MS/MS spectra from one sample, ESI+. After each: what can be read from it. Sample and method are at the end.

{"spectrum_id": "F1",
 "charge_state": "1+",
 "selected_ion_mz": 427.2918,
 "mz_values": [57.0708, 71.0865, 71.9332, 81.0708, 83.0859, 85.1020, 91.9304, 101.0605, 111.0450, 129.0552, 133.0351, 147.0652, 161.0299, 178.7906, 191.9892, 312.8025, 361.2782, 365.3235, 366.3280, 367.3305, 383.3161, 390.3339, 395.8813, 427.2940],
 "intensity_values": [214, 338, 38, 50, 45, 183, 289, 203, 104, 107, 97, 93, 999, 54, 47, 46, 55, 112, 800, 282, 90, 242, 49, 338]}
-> By mass alone: 85.1020 C6H13+, 71.0865 C5H11+, 57.0708 C4H9+. No confident formula. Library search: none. RT 6.8 min.

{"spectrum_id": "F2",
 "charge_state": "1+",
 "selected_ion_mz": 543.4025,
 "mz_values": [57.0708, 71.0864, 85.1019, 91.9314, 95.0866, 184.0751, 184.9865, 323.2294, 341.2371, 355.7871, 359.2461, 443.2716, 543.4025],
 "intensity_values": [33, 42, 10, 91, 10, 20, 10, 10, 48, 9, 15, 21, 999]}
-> Tentative composition C32H56NaO5+. Another ion of the same compound would help confirm this. RT 6.8 min.

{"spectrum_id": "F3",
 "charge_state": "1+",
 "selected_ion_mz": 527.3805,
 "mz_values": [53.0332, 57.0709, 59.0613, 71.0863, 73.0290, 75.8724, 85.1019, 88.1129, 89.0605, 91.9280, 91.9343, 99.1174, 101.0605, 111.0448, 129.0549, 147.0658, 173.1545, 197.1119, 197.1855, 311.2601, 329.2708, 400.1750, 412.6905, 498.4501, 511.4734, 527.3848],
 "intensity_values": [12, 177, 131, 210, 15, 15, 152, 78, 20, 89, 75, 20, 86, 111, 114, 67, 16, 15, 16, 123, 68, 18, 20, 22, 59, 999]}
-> By mass alone: 99.1174 C7H15+, 89.0605 C4H9O2+, 88.1129 C5H14N+, 85.1019 C6H13+, 73.0290 C3H5O2+, 71.0863 C5H11+, 59.0613 C2H7N2+, 57.0709 C4H9+. No confident formula. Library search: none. RT 6.9 min.

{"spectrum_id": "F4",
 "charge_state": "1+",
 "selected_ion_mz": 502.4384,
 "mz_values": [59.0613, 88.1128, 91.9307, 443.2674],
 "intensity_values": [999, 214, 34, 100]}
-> By mass alone: 88.1128 C5H14N+, 59.0613 C2H7N2+. Tentative formulas, best first: C31H56N3O2+ (score 0.22, explains 70%). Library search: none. RT 7.1 min.

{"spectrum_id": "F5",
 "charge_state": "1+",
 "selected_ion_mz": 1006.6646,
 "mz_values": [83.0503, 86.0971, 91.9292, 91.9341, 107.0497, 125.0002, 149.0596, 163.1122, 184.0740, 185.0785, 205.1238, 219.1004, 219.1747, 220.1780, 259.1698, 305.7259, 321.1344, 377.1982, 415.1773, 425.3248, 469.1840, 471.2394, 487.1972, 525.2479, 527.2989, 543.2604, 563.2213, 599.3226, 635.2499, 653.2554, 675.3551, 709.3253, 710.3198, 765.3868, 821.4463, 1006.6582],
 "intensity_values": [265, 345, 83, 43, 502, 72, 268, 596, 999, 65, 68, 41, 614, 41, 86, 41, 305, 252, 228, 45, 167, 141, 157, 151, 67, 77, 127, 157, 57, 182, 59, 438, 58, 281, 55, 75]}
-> By mass alone: 86.0971 C5H12N+, 83.0503 C5H7O+. No confident formula. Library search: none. RT 7.1 min.

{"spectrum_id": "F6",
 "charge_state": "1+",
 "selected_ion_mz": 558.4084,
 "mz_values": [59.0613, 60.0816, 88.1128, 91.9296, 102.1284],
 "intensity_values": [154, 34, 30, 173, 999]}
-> By mass alone: 102.1284 C6H16N+, 59.0613 C2H7N2+. No confident formula. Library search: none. RT 7.2 min.

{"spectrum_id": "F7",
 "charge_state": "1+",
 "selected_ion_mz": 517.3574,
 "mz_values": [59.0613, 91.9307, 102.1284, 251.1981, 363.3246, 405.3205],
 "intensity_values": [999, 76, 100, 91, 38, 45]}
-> By mass alone: 102.1284 C6H16N+, 59.0613 C2H7N2+. No confident formula. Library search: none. RT 7.5 min.

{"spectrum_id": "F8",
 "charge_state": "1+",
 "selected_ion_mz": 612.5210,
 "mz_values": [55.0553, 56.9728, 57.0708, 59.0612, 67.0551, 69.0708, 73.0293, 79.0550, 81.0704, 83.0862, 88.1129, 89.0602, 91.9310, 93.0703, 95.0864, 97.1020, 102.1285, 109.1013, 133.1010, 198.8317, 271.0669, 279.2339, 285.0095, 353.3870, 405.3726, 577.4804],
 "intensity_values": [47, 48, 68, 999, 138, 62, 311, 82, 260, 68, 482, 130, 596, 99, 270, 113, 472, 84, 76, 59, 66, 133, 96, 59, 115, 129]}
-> By mass alone: 109.1013 C8H13+, 102.1285 C6H16N+, 97.1020 C7H13+, 95.0864 C7H11+, 93.0703 C7H9+, 89.0602 C4H9O2+, 88.1129 C5H14N+, 83.0862 C6H11+, 81.0704 C6H9+, 79.0550 C6H7+, 73.0293 C3H5O2+, 69.0708 C5H9+, 67.0551 C5H7+, 59.0612 C2H7N2+, 57.0708 C4H9+. No confident formula. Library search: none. RT 7.6 min.

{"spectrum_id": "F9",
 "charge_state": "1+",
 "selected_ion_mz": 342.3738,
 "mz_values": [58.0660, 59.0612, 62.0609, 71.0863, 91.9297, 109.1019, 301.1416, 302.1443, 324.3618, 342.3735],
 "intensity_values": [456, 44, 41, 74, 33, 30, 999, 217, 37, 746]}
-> By mass alone: 71.0863 C5H11+, 58.0660 C3H8N+. No confident formula. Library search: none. RT 8.1 min.

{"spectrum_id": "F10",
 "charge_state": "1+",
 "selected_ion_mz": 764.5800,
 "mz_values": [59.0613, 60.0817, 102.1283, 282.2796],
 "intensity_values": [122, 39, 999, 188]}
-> By mass alone: 102.1283 C6H16N+, 59.0613 C2H7N2+. No confident formula. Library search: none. RT 8.4 min.

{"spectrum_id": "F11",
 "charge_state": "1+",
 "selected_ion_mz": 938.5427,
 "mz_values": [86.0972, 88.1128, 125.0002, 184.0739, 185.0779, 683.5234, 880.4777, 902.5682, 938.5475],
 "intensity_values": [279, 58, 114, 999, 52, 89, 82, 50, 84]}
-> By mass alone: 88.1128 C5H14N+, 86.0972 C5H12N+. No confident formula. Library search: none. RT 8.5 min.

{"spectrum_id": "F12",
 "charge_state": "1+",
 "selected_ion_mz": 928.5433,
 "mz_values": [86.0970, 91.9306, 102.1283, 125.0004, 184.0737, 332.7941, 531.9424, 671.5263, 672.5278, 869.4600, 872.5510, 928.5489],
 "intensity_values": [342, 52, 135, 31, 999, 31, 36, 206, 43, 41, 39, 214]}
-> By mass alone: 102.1283 C6H16N+, 86.0970 C5H12N+. No confident formula. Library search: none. RT 9.4 min.

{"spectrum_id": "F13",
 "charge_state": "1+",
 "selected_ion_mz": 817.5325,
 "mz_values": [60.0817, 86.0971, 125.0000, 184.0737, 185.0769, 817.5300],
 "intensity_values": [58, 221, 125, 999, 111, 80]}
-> By mass alone: 86.0971 C5H12N+, 60.0817 C3H10N+. No confident formula. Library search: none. RT 9.7 min.

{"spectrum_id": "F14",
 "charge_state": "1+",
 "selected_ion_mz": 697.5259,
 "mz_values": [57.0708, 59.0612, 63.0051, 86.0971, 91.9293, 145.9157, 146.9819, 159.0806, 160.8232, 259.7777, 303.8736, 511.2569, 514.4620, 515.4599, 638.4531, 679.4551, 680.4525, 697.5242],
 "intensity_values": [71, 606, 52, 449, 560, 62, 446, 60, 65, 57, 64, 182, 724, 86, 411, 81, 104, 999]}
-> Likely formula C37H75N2O6P ([M+Na]+, ion C37H75N2NaO6P+). Confidence 0.90. RT 10.1 min.
Peaks: m/z 697.5242 C37H75N2NaO6P+ (precursor); m/z 638.4531 C34H66NNaO6P+ loss of C3H9N; m/z 159.0806 C11H11O+; m/z 86.0971 C5H12N+; m/z 59.0612 C2H7N2+; m/z 57.0708 C4H9+

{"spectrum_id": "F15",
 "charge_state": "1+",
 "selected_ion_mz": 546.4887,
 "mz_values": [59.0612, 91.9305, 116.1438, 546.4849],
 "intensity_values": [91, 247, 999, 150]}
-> By mass alone: 116.1438 C7H18N+, 59.0612 C2H7N2+. Tentative formulas, best first: C35H64NO3+ (score 0.34, explains 43%). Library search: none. RT 10.3 min.

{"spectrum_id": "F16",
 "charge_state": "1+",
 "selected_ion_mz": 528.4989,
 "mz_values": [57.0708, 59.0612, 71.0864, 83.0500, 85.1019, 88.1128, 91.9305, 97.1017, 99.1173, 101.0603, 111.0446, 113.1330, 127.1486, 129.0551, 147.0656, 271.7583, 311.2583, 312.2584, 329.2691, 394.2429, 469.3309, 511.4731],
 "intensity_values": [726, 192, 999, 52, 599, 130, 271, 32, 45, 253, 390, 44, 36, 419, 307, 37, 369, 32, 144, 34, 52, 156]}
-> Likely formula C32H62O4 ([M+NH4]+, ion C32H66NO4+). Class: Fatty Acyls. Confidence 0.88. RT 10.5 min.
Ranked candidates for C32H62O4 [M+NH4]+: bis(11-methyldodecyl) hexanedioate, CC(C)CCCCCCCCCCOC(=O)CCCCC(=O)OCCCCCCCCCCC(C)C 16%; ditridecyl hexanedioate, CCCCCCCCCCCCCOC(=O)CCCCC(=O)OCCCCCCCCCCCCC 12%; not listed 72%
Peaks: m/z 511.4731 C32H63O4+ loss of NH3; m/z 329.2691 C19H37O4+ loss of C13H29N; m/z 147.0656 C6H11O4+; m/z 129.0551 C6H9O3+; m/z 113.1330 C8H17+; m/z 111.0446 C6H7O2+; m/z 101.0603 C5H9O2+; m/z 99.1173 C7H15+; m/z 85.1019 C6H13+; m/z 83.0500 C5H7O+; m/z 71.0864 C5H11+; m/z 57.0708 C4H9+

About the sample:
Species: Homo sapiens
Instrument: Q-Exactive
Study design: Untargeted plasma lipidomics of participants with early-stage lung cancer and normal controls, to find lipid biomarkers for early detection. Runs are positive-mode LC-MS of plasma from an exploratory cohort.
Preparation in this study: Plasma lipid extraction; untargeted LC-MS lipidomics on Q-Exactive in positive ion mode.
Run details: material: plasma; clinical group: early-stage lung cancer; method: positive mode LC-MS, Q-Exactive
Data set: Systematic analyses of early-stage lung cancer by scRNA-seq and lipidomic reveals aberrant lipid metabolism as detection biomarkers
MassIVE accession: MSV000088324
